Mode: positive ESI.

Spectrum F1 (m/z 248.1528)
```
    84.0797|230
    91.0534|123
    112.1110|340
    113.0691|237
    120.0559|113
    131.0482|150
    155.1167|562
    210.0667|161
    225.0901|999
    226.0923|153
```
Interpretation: By mass alone: 112.1110 C7H14N+, 84.0797 C5H10N+. Commonly read as 84.0797 (lysine or pipecolate immonium), though other structures fit. No confident formula. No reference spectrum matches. Eluted at 170 s.

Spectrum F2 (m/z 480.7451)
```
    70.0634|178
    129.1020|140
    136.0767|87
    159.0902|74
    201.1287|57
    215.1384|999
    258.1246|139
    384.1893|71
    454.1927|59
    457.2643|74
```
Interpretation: By mass alone: 159.0902 C10H11N2+, 129.1020 C6H13N2O+, 70.0634 C4H8N+. Commonly read as 70.0634 (proline immonium), though other structures fit. No confident formula. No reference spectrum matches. Eluted at 170 s.

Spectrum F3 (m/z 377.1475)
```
    84.0795|77 "C5H10N+"
    86.0962|172 "C5H12N+"
    110.0719|88
    120.0790|185 "C8H10N+"
    172.0855|402 "C10H10N3+"
    198.0648|112 "C11H8N3O+"
    216.0747|138 "C11H10N3O2+"
    226.0616|67
    243.0874|999 "C14H13NO3+•"
    244.0876|107
```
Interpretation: [M+H]+ of C17H20N4O6; best candidate, uncertain: Riboflavin, Cc1cc2nc3c(=O)[nH]c(=O)nc-3n(CC(O)C(O)C(O)CO)c2cc1C. A better scan would help confirm this. Eluted at 170 s.
Candidates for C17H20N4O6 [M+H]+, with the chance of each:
- Riboflavin, Cc1cc2nc3c(=O)[nH]c(=O)nc-3n(CC(O)C(O)C(O)CO)c2cc1C, p=0.70
- Cc1cc2nc(-c3nnco3)c(=O)n(CC(O)C(O)C(O)CO)c2cc1C, p=0.07
- Cc1cc2nc3[nH]c(=O)n(CC(O)C(O)C(O)CO)c(=O)c3nc2cc1C, p=0.05
- none of these, p=0.18

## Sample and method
Species: Homo sapiens
Acquired on: maXis
Preparation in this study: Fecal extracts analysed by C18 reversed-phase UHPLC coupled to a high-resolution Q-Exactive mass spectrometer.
Material: feces
Clinical group: Crohn's disease
Project: IBD Severity Part 2 Human Samples
